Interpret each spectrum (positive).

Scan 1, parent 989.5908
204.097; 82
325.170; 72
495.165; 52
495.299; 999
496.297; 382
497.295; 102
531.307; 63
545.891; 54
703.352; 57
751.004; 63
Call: Ion C56H77N8O8+, likely [2M+H]+ of C28H38N4O4; structure open. This ion alone may not settle the call. Estimated probability 0.71. Retention time: 2.3 min.

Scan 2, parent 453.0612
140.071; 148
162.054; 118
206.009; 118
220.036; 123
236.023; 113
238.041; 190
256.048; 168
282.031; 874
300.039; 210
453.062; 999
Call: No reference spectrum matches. Candidate ion formulas, none certain: C18H17N2O10S+ (96% of fragment height); C15H21N2O10S2+ (100% of fragment height). Retention time: 1.6 min.

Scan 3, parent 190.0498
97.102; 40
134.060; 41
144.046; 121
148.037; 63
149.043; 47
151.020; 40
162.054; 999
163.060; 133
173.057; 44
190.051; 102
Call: Tentatively Kynurenic acid, O=C(O)c1cc(=O)c2ccccc2[nH]1 (C10H7NO3, [M+H]+). Class: Quinolines and derivatives. A better scan would help confirm this. Estimated probability 0.51. Retention time: 1.5 min.
Chance of each structure for C10H7NO3 [M+H]+: 0.51 Kynurenic acid, O=C(O)c1cc(=O)c2ccccc2[nH]1; 0.05 8-hydroxy-2-quinolinecarboxylic acid, O=C(O)c1ccc2cccc(O)c2n1; 0.44 not listed
Fragment ions: 134.060 C8H8NO+; 162.054 C9H8NO2+; 190.051 C10H8NO3+ (precursor)

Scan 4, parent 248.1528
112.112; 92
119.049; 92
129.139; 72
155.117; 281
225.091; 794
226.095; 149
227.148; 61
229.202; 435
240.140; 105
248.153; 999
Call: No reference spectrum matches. No formula scored well. Low-mass fragments fit 129.139 C7H17N2+, 112.112 C7H14N+. Retention time: 2.3 min.

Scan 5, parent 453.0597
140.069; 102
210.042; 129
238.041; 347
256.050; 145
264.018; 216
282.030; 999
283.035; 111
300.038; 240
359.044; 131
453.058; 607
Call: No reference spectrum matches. Candidate ion formulas, none certain: C18H17N2O10S+ (88% of fragment height). Retention time: 1.6 min.

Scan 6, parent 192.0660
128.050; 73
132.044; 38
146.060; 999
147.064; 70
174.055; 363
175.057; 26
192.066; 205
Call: [M+H]+ of C10H9NO3, probably (2-oxo-2,3-dihydro-1H-indol-3-yl)acetic acid, O=C(O)CC1C(O)=Nc2ccccc21. Class: Indoles and derivatives. Estimated probability 0.78. Retention time: 2.2 min.
Chance of each structure for C10H9NO3 [M+H]+: 0.78 (2-oxo-2,3-dihydro-1H-indol-3-yl)acetic acid, O=C(O)CC1C(O)=Nc2ccccc21; 0.03 4-hydroxy-1,2-dihydroquinoline-2-carboxylic acid, O=C(O)C1C=C(O)c2ccccc2N1; 0.19 not listed
Fragment ions: 128.050 C9H6N+; 146.060 C9H8NO+; 174.055 C10H8NO2+; 192.066 C10H10NO3+ (precursor)

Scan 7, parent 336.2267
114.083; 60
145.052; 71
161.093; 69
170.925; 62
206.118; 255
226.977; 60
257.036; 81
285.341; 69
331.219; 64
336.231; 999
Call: Tentative composition C18H30N3O3+. A better scan would help confirm this. Retention time: 1.5 min.

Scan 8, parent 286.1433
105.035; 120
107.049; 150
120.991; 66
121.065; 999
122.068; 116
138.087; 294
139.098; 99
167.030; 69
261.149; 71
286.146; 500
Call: Tentative composition C17H20NO3+. Estimated probability 0.88. Retention time: 3.0 min.
Fragment ions: 107.049 C7H7O+; 121.065 C8H9O+; 286.146 C17H20NO3+ (precursor)

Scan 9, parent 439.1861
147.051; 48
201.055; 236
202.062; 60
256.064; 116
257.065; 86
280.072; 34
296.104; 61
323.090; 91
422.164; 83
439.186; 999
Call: Tentative composition C24H27N2O6+. A better scan would help confirm this. Estimated probability 0.74. Retention time: 2.8 min.
Fragment ions: 201.055 C12H9O3+; 323.090 C19H15O5+; 439.186 C24H27N2O6+ (precursor)

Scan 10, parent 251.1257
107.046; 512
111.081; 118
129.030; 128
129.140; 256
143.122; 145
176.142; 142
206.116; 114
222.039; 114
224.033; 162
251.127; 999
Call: Tentative composition C12H20NaO4+. Retention time: 2.3 min.

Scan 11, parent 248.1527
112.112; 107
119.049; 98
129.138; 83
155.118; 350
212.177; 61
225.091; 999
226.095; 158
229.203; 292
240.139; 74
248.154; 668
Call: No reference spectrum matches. No formula scored well. Low-mass fragments fit 129.138 C7H17N2+, 112.112 C7H14N+. Retention time: 2.3 min.

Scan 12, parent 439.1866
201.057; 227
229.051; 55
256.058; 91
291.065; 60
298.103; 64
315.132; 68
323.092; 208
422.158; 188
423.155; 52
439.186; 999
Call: Tentative composition C24H27N2O6+. Estimated probability 0.58. Retention time: 2.7 min.
Fragment ions: 229.051 C13H9O4+; 291.065 C18H11O4+; 315.132 C17H19N2O4+; 323.092 C19H15O5+; 422.158 C24H24NO6+; 423.155 C23H23N2O6+; 439.186 C24H27N2O6+ (precursor)

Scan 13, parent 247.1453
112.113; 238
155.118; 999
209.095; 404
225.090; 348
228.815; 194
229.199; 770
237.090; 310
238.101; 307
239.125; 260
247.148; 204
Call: Tentative composition C14H19N2O2+. A better scan would help confirm this. Much of the strong signal is not assigned to this ion. Retention time: 2.5 min.

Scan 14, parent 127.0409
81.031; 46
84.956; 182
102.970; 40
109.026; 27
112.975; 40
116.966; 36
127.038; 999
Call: Reads as inorganic or metal-containing ion. A better scan would help confirm this. Estimated probability 0.52. Retention time: 1.2 min.

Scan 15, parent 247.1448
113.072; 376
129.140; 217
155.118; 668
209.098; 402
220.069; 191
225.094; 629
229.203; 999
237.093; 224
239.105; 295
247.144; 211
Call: Tentative composition C14H19N2O2+. A better scan would help confirm this. Much of the strong signal is not assigned to this ion. Retention time: 2.4 min.

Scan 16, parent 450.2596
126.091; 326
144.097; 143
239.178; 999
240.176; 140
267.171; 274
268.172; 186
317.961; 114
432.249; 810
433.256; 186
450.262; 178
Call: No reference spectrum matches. Candidate ion formulas, none certain: C21H41NO7P+ (59% of fragment height); C23H36N3O6+ (62% of fragment height). If right, neutral C21H40NO7P, [M+H]+. Under C21H41NO7P+: peaks explained: 432.249 C21H39NO6P+, 268.172 C18H22NO+, 267.171 C12H28O4P+, 240.176 C17H22N+, 126.091 C7H12NO+. Neutral losses: H2O to 432.249. Retention time: 2.7 min.

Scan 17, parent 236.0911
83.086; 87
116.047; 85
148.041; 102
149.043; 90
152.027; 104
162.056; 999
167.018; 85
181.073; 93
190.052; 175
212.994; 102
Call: Ion C12H14NO4+, likely [M+H]+ of C12H13NO4; structure open. A better scan would help confirm this. Estimated probability 0.86. Retention time: 2.9 min.
Chance of each structure for C12H13NO4 [M+H]+: 0.10 CCOC(=O)CC1C(=O)Nc2ccc(O)cc21 (in silico); 0.90 not listed
Fragment ions: 83.086 C6H11+; 162.056 C9H8NO2+

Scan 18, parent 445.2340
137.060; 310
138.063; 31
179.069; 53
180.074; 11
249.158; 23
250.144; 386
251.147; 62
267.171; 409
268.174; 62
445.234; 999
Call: Tentatively JBIR-94, COc1cc(CCC(=O)NCCCCNC(=O)CCc2ccc(O)c(OC)c2)ccc1O (C24H32N2O6, [M+H]+). Class: Phenols. Estimated probability 0.67. Retention time: 3.1 min.
Chance of each structure for C24H32N2O6 [M+H]+: 0.67 JBIR-94, COc1cc(CCC(=O)NCCCCNC(=O)CCc2ccc(O)c(OC)c2)ccc1O; 0.33 not listed
Fragment ions: 137.060 C8H9O2+; 179.069 C10H11O3+; 250.144 C14H20NO3+; 267.171 C14H23N2O3+; 445.234 C24H33N2O6+ (precursor)

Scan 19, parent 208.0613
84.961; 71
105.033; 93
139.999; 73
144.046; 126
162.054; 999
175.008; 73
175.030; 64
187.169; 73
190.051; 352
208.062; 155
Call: Ion C10H10NO4+, likely [M+H]+ of C10H9NO4; structure open. A better scan would help confirm this. Estimated probability 0.86. Retention time: 1.5 min.
Fragment ions: 105.033 C7H5O+; 162.054 C9H8NO2+; 190.051 C10H8NO3+; 208.062 C10H10NO4+ (precursor)

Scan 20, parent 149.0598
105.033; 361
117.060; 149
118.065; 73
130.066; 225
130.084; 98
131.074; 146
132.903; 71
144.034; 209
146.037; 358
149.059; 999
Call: Tentative composition C9H9O2+. Retention time: 2.9 min.

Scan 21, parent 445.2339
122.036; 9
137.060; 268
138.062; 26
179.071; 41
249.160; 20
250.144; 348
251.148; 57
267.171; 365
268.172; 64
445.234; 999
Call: Tentatively JBIR-94, COc1cc(CCC(=O)NCCCCNC(=O)CCc2ccc(O)c(OC)c2)ccc1O (C24H32N2O6, [M+H]+). Class: Phenols. Estimated probability 0.67. Retention time: 3.1 min.
Chance of each structure for C24H32N2O6 [M+H]+: 0.67 JBIR-94, COc1cc(CCC(=O)NCCCCNC(=O)CCc2ccc(O)c(OC)c2)ccc1O; 0.33 not listed
Fragment ions: 137.060 C8H9O2+; 179.071 C10H11O3+; 249.160 C14H21N2O2+; 250.144 C14H20NO3+; 267.171 C14H23N2O3+; 445.234 C24H33N2O6+ (precursor)

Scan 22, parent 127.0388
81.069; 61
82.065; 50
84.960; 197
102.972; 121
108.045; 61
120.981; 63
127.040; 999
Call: Tentative composition C6H7O3+. A better scan would help confirm this. Retention time: 1.8 min.

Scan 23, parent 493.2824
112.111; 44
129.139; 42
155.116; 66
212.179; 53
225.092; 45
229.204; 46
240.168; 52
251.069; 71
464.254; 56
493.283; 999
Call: Tentatively O=C1C2c3cc(ccc3OC2c2ccc(O)cc2)C2CC(O)=NCCCN1CCCCNCCCN2 or a related isomer (C28H36N4O4, [M+H]+). A better scan would help confirm this. Estimated probability 0.51. Retention time: 2.4 min.
Chance of each structure for C28H36N4O4 [M+H]+: 0.38 O=C1C2c3cc(ccc3OC2c2ccc(O)cc2)C2CC(O)=NCCCN1CCCCNCCCN2; 0.11 O=C1CC2NCCCNCCCCN(CCCN1)C(=O)C1c3c(cccc32)OC1c1ccc(O)cc1; 0.05 O=C1CC2NCCCNCCCCN(CCCN1)C(=O)C=Cc1ccc(O)c(c1)Oc1ccc2cc1; 0.46 not listed
Fragment ions: 112.111 C7H14N+; 129.139 C7H17N2+; 225.092 C15H13O2+; 251.069 C16H11O3+; 464.254 C27H34N3O4+; 493.283 C28H37N4O4+ (precursor)

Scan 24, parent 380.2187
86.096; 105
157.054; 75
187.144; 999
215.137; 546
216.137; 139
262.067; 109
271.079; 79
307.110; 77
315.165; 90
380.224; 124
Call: Tentative composition C19H30N3O5+. Estimated probability 0.58. Retention time: 2.6 min.
Chance of each structure for C19H29N3O5 [M+H]+: 0.14 Thr-Ile-Phe, CCC(C)C(NC(=O)C(N)C(C)O)C(=O)NC(Cc1ccccc1)C(=O)O; 0.08 Thr-Leu-Phe, CC(C)CC(NC(=O)C(N)C(C)O)C(=O)NC(Cc1ccccc1)C(=O)O; 0.03 Ile-Thr-Phe, CCC(C)C(N)C(=O)NC(C(=O)NC(Cc1ccccc1)C(=O)O)C(C)O; 0.03 CCC(C)C(NC(=O)C(CO)NC)C(=O)NC(Cc1ccccc1)C(=O)O (in silico); 0.72 not listed
Fragment ions: 86.096 C5H12N+; 187.144 C9H19N2O2+; 216.137 C14H18NO+

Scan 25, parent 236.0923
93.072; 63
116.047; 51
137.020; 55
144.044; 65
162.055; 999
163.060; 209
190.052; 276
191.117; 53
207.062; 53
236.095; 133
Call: Ion C12H14NO4+, likely [M+H]+ of C12H13NO4; structure open. A better scan would help confirm this. Estimated probability 0.90. Retention time: 2.9 min.
Fragment ions: 144.044 C9H6NO+; 162.055 C9H8NO2+

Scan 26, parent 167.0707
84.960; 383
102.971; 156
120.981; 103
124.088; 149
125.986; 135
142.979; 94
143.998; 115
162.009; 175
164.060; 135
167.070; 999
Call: Tentative composition C9H11O3+. Much of the strong signal is not assigned to this ion. Retention time: 2.5 min.

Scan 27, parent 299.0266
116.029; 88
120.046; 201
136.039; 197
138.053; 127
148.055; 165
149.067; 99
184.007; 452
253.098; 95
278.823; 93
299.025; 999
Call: Ion C10H11N4O3S2+, likely [M+H]+ of C10H10N4O3S2; structure open. Retention time: 2.5 min.

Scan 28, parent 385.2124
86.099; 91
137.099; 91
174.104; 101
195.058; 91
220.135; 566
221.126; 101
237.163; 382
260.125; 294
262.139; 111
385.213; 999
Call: Tentative composition C22H29N2O4+. Estimated probability 0.57. Retention time: 3.0 min.
Fragment ions: 220.135 C13H18NO2+; 237.163 C18H21+; 385.213 C22H29N2O4+ (precursor)

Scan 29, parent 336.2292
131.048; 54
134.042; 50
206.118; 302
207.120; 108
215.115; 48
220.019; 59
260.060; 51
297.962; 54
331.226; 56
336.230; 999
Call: The ion is C18H30N3O3+. A better scan would help confirm this. Retention time: 1.5 min.

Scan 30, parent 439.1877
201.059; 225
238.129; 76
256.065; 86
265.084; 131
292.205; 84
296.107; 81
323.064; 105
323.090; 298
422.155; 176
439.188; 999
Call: Tentative composition C24H27N2O6+. A better scan would help confirm this. Estimated probability 0.73. Retention time: 2.7 min.
Fragment ions: 265.084 C17H13O3+; 292.205 C21H26N+; 296.107 C21H14NO+; 323.064 C17H11N2O5+; 323.090 C19H15O5+; 439.188 C24H27N2O6+ (precursor)

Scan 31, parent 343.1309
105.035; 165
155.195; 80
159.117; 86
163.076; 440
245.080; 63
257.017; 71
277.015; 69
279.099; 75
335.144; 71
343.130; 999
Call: Tentative composition C18H19N2O5+. A better scan would help confirm this. Retention time: 2.3 min.

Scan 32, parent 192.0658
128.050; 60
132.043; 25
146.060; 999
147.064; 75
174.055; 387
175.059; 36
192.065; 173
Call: [M+H]+ of C10H9NO3, probably (2-oxo-2,3-dihydro-1H-indol-3-yl)acetic acid, O=C(O)CC1C(O)=Nc2ccccc21. Class: Indoles and derivatives. Estimated probability 0.78. Retention time: 2.1 min.
Chance of each structure for C10H9NO3 [M+H]+: 0.78 (2-oxo-2,3-dihydro-1H-indol-3-yl)acetic acid, O=C(O)CC1C(O)=Nc2ccccc21; 0.03 4-hydroxy-1,2-dihydroquinoline-2-carboxylic acid, O=C(O)C1C=C(O)c2ccccc2N1; 0.19 not listed
Fragment ions: 128.050 C9H6N+; 146.060 C9H8NO+; 174.055 C10H8NO2+; 192.065 C10H10NO3+ (precursor)

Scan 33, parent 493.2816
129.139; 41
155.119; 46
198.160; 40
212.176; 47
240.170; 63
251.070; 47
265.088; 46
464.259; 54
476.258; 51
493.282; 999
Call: Tentatively O=C1C2c3cc(ccc3OC2c2ccc(O)cc2)C2CC(O)=NCCCN1CCCCNCCCN2 or a related isomer (C28H36N4O4, [M+H]+). A better scan would help confirm this. Estimated probability 0.51. Retention time: 2.5 min.
Chance of each structure for C28H36N4O4 [M+H]+: 0.38 O=C1C2c3cc(ccc3OC2c2ccc(O)cc2)C2CC(O)=NCCCN1CCCCNCCCN2; 0.11 O=C1CC2NCCCNCCCCN(CCCN1)C(=O)C1c3c(cccc32)OC1c1ccc(O)cc1; 0.05 O=C1CC2NCCCNCCCCN(CCCN1)C(=O)C=Cc1ccc(O)c(c1)Oc1ccc2cc1; 0.46 not listed
Fragment ions: 129.139 C7H17N2+; 155.119 C8H15N2O+; 198.160 C10H20N3O+; 212.176 C11H22N3O+; 240.170 C12H22N3O2+; 251.070 C16H11O3+; 265.088 C17H13O3+; 476.258 C28H34N3O4+; 493.282 C28H37N4O4+ (precursor)

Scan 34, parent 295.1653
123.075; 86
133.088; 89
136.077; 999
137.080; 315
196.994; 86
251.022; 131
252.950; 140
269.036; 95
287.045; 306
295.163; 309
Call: Ion C15H23N2O4+, likely [M+H]+ of C15H22N2O4; structure open. Class: Carboxylic acids and derivatives. Estimated probability 0.88. Retention time: 1.9 min.
Fragment ions: 123.075 C3H11N2O3+; 136.077 C8H10NO+; 295.163 C15H23N2O4+ (precursor)

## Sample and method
Organism: Homo sapiens
Instrument: impact
Sample: material: feces; time: day 18; extract: ethanol-water (9:1); clinical group: healthy; method: C18 reverse phase, ESI positive, Maxis Impact HD
Study: Malawi Legume Study
Tags: Stool, metabolomics
Accession: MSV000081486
